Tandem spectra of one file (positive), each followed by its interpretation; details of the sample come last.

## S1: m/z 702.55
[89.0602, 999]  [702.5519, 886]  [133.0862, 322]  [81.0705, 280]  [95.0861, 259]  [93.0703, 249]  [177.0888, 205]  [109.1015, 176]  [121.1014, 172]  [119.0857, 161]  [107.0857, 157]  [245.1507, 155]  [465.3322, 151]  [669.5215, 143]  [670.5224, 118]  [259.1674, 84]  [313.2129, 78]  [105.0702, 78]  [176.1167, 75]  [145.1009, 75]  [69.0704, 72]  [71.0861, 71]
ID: Small ions: 145.1009 C11H13+, 133.0862 C6H13O3+, 119.0857 C9H11+, 109.1015 C8H13+, 107.0857 C8H11+, 105.0702 C8H9+, 93.0703 C7H9+, 89.0602 C4H9O2+. Commonly read as 133.0862 (polyethylene glycol unit), 89.0602 (polyethylene glycol unit), though other structures fit. No confident formula. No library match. Eluted at 8.9 min.

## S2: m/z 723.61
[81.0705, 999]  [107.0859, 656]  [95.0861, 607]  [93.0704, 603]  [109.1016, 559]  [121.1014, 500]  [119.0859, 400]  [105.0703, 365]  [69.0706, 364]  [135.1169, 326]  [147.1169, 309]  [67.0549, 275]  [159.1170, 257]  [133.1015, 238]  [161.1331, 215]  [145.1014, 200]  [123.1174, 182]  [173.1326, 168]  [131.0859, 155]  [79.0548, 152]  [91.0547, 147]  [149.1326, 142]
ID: Small ions: 173.1326 C13H17+, 161.1331 C12H17+, 159.1170 C12H15+, 149.1326 C11H17+, 147.1169 C11H15+, 145.1014 C11H13+, 133.1015 C10H13+, 131.0859 C10H11+, 123.1174 C9H15+, 119.0859 C9H11+, 109.1016 C8H13+, 107.0859 C8H11+, 105.0703 C8H9+, 95.0861 C7H11+, 93.0704 C7H9+, 91.0547 C7H7+. No confident formula. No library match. Eluted at 8.9 min.

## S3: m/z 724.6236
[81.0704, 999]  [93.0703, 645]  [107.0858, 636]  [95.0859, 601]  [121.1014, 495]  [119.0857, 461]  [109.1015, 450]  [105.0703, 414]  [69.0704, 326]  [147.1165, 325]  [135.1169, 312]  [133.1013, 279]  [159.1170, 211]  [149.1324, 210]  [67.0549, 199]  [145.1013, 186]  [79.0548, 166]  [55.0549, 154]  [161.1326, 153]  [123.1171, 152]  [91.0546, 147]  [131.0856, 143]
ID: Small ions: 161.1326 C12H17+, 159.1170 C12H15+, 149.1324 C11H17+, 147.1165 C11H15+, 145.1013 C11H13+, 133.1013 C10H13+, 131.0856 C10H11+, 123.1171 C9H15+, 119.0857 C9H11+, 109.1015 C8H13+, 107.0858 C8H11+, 105.0703 C8H9+, 95.0859 C7H11+, 93.0703 C7H9+, 91.0546 C7H7+, 81.0704 C6H9+. No confident formula. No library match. Eluted at 8.9 min.

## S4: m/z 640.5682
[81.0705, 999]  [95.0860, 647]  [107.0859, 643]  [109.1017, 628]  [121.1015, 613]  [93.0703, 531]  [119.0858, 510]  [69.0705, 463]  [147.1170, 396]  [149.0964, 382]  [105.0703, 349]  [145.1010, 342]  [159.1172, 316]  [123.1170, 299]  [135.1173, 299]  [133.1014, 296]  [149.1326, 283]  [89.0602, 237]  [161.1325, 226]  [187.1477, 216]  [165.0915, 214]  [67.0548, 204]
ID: Small ions: 165.0915 C10H13O2+, 161.1325 C12H17+, 159.1172 C12H15+, 149.1326 C11H17+, 149.0964 C10H13O+, 147.1170 C11H15+, 145.1010 C11H13+, 133.1014 C10H13+, 123.1170 C9H15+, 119.0858 C9H11+, 109.1017 C8H13+, 107.0859 C8H11+, 105.0703 C8H9+, 95.0860 C7H11+, 93.0703 C7H9+, 89.0602 C4H9O2+. Commonly read as 89.0602 (polyethylene glycol unit), though other structures fit. No confident formula. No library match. Eluted at 9.0 min.

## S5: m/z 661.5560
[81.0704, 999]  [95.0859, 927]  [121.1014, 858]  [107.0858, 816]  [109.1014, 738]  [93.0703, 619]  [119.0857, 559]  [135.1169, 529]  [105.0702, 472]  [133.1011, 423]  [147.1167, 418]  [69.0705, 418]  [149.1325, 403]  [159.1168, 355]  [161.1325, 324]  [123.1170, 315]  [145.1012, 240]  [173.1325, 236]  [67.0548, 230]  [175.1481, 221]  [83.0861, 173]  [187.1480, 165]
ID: Small ions: 173.1325 C13H17+, 161.1325 C12H17+, 159.1168 C12H15+, 149.1325 C11H17+, 147.1167 C11H15+, 145.1012 C11H13+, 133.1011 C10H13+, 123.1170 C9H15+, 119.0857 C9H11+, 109.1014 C8H13+, 107.0858 C8H11+, 105.0702 C8H9+, 95.0859 C7H11+, 93.0703 C7H9+, 81.0704 C6H9+. No confident formula. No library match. Eluted at 9.0 min.

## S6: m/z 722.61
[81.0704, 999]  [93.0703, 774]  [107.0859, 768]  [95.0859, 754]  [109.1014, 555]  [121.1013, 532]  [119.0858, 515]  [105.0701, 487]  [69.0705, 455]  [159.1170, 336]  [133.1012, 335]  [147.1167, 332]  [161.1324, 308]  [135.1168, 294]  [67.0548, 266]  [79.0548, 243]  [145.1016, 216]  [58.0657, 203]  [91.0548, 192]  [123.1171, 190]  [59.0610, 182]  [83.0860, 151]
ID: Small ions: 161.1324 C12H17+, 159.1170 C12H15+, 147.1167 C11H15+, 145.1016 C11H13+, 133.1012 C10H13+, 123.1171 C9H15+, 119.0858 C9H11+, 109.1014 C8H13+, 107.0859 C8H11+, 105.0701 C8H9+, 95.0859 C7H11+, 93.0703 C7H9+, 83.0860 C6H11+, 81.0704 C6H9+. No confident formula. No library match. Eluted at 9.0 min.

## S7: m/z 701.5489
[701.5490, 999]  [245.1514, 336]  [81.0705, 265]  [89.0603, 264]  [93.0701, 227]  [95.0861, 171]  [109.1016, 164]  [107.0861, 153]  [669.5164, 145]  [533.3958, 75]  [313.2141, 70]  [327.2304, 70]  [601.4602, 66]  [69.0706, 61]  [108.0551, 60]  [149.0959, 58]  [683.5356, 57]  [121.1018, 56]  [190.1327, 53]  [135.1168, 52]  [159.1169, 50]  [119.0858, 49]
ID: Small ions: 159.1169 C12H15+, 149.0959 C10H13O+, 119.0858 C9H11+, 109.1016 C8H13+, 95.0861 C7H11+, 93.0701 C7H9+. No confident formula. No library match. Eluted at 9.0 min.

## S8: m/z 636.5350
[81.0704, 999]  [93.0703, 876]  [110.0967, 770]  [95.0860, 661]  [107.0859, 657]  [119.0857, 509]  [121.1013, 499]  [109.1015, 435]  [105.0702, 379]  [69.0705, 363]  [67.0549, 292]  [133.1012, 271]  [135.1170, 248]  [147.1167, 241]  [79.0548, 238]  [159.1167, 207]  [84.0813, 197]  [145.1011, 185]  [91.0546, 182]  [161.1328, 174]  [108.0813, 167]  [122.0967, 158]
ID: Small ions: 161.1328 C12H17+, 159.1167 C12H15+, 147.1167 C11H15+, 145.1011 C11H13+, 133.1012 C10H13+, 122.0967 C8H12N+, 119.0857 C9H11+, 110.0967 C7H12N+, 109.1015 C8H13+, 108.0813 C7H10N+, 107.0859 C8H11+, 105.0702 C8H9+, 95.0860 C7H11+, 93.0703 C7H9+, 91.0546 C7H7+, 84.0813 C5H10N+, 81.0704 C6H9+, 79.0548 C6H7+. Commonly read as 91.0546 (benzyl or tropylium), 84.0813 (lysine or pipecolate immonium), though other structures fit. No confident formula. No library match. Eluted at 9.0 min.

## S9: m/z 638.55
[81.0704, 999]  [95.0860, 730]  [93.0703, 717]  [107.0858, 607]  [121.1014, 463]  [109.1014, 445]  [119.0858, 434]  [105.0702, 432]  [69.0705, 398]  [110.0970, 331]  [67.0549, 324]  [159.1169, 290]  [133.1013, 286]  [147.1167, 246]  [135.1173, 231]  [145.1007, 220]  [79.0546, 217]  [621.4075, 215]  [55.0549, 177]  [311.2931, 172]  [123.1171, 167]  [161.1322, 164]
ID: Small ions: 161.1322 C12H17+, 159.1169 C12H15+, 147.1167 C11H15+, 133.1013 C10H13+, 123.1171 C9H15+, 119.0858 C9H11+, 110.0970 C7H12N+, 109.1014 C8H13+, 107.0858 C8H11+, 105.0702 C8H9+, 95.0860 C7H11+, 93.0703 C7H9+, 81.0704 C6H9+, 79.0546 C6H7+. No confident formula. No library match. Eluted at 9.0 min.

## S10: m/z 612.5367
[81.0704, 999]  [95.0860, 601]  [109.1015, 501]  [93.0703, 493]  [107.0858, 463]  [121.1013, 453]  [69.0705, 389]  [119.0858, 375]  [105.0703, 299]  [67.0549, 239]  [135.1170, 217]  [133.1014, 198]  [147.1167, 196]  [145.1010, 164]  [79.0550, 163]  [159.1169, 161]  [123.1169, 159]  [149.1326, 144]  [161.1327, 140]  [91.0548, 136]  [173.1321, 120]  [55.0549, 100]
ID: Small ions: 161.1327 C12H17+, 159.1169 C12H15+, 149.1326 C11H17+, 147.1167 C11H15+, 145.1010 C11H13+, 133.1014 C10H13+, 123.1169 C9H15+, 119.0858 C9H11+, 109.1015 C8H13+, 107.0858 C8H11+, 105.0703 C8H9+, 95.0860 C7H11+, 93.0703 C7H9+, 91.0548 C7H7+. No confident formula. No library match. Eluted at 9.0 min.

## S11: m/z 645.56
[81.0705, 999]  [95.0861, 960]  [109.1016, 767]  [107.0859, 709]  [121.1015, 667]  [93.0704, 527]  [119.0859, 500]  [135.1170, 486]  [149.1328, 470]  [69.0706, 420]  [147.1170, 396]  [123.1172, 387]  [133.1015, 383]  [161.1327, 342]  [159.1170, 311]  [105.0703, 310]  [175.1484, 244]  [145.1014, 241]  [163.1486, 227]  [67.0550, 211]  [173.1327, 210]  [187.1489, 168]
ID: Small ions: 173.1327 C13H17+, 163.1486 C12H19+, 161.1327 C12H17+, 159.1170 C12H15+, 149.1328 C11H17+, 147.1170 C11H15+, 145.1014 C11H13+, 133.1015 C10H13+, 123.1172 C9H15+, 119.0859 C9H11+, 109.1016 C8H13+, 107.0859 C8H11+, 105.0703 C8H9+, 95.0861 C7H11+, 93.0704 C7H9+. No confident formula. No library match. Eluted at 9.0 min.

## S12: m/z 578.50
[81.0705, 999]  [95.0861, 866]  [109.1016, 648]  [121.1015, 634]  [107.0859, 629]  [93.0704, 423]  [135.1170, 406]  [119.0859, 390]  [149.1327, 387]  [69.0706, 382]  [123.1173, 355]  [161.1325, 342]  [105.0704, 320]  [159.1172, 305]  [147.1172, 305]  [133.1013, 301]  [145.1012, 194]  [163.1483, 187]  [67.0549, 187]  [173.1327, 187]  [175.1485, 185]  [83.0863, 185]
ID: Ion formula probably C40H65O2+. The selected precursor is its M+1 isotope peak. Eluted at 9.0 min.

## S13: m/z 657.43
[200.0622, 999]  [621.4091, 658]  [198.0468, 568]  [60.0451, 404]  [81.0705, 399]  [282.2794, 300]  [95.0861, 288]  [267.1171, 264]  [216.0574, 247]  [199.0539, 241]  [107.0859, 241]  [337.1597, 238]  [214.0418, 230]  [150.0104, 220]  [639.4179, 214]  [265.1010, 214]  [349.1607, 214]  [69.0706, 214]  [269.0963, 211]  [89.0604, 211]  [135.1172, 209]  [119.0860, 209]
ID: Small ions: 119.0860 C9H11+, 107.0859 C8H11+. No confident formula. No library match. Eluted at 9.0 min.

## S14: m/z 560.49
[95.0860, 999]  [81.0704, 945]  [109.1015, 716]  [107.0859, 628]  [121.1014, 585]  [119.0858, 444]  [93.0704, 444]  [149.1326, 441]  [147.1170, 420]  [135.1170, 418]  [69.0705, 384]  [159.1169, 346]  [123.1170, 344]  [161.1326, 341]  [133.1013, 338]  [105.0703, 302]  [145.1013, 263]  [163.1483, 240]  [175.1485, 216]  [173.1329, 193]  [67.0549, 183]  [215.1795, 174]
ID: Small ions: 173.1329 C13H17+, 163.1483 C12H19+, 161.1326 C12H17+, 159.1169 C12H15+, 149.1326 C11H17+, 147.1170 C11H15+, 145.1013 C11H13+, 133.1013 C10H13+, 123.1170 C9H15+, 119.0858 C9H11+, 109.1015 C8H13+, 107.0859 C8H11+, 105.0703 C8H9+, 95.0860 C7H11+, 93.0704 C7H9+. No confident formula. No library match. Eluted at 9.0 min.

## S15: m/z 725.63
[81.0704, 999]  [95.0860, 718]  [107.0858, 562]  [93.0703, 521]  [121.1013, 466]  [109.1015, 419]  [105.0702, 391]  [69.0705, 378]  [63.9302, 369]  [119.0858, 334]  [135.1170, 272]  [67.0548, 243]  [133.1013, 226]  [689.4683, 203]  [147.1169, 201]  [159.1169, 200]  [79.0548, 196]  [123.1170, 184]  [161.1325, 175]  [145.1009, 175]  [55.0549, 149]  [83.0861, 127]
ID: Small ions: 161.1325 C12H17+, 159.1169 C12H15+, 147.1169 C11H15+, 145.1009 C11H13+, 133.1013 C10H13+, 123.1170 C9H15+, 119.0858 C9H11+, 109.1015 C8H13+, 107.0858 C8H11+, 105.0702 C8H9+, 95.0860 C7H11+, 93.0703 C7H9+, 83.0861 C6H11+, 81.0704 C6H9+, 79.0548 C6H7+. No confident formula. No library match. Eluted at 9.0 min.

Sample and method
Organism or sample type: Euphorbiaceae
Acquired on: Q-Exactive Plus
Study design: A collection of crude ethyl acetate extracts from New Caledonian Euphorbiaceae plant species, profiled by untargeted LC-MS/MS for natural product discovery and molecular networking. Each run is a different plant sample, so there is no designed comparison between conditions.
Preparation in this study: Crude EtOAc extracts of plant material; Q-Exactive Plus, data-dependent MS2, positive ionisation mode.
Sample metadata: setting: New Caledonia; extract: ethyl acetate; method: Q-Exactive Plus, ddMS2, positive mode; material: plant crude extract
Data set: New Caledonian Euphorbiaceae part1
